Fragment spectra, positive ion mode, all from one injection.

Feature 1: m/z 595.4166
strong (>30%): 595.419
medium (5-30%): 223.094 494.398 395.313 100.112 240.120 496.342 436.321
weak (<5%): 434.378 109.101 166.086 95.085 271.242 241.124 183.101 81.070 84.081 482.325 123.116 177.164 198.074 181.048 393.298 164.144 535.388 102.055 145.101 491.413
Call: Small ions: 164.144 C11H18N+, 145.101 C11H13+, 109.101 C8H13+, 102.055 C4H8NO2+, 100.112 C6H14N+, 95.085 C7H11+, 84.081 C5H10N+, 81.070 C6H9+. Eluted at 419 s.

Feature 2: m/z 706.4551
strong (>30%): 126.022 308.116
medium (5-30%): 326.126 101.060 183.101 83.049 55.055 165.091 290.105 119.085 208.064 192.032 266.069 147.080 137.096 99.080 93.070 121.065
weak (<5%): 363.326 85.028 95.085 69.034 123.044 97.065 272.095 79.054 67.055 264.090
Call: Ranked ion formulas (unconfirmed): C36H68NO10S+, score 0.70. Under C36H68NO10S+: main product ions: 363.326 C24H43O2+, 326.126 C12H24NO7S+, 308.116 C12H22NO6S+, 290.105 C12H20NO5S+, 266.069 C9H16NO6S+, 208.064 C7H14NO4S+, 192.032 C6H10NO4S+, 183.101 C10H15O3+, 165.091 C10H13O2+, 147.080 C10H11O+, 137.096 C9H13O+, 121.065 C8H9O+, 119.085 C9H11+, 101.060 C5H9O2+, 99.080 C6H11O+, 95.085 C7H11+, 93.070 C7H9+, 85.028 C4H5O2+, 83.049 C5H7O+, 55.055 C4H7+. Eluted at 417 s.

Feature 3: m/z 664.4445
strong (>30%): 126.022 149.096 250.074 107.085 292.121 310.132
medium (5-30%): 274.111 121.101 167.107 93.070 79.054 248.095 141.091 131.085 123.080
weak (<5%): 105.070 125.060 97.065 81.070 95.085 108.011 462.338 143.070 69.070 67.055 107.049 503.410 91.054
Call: Tentative composition C36H64NaO9+. What was isolated is the M+1 isotope of that ion. Eluted at 420 s.

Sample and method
Source given for the study: environmental samples
Acquired on: Q Exactive
Method: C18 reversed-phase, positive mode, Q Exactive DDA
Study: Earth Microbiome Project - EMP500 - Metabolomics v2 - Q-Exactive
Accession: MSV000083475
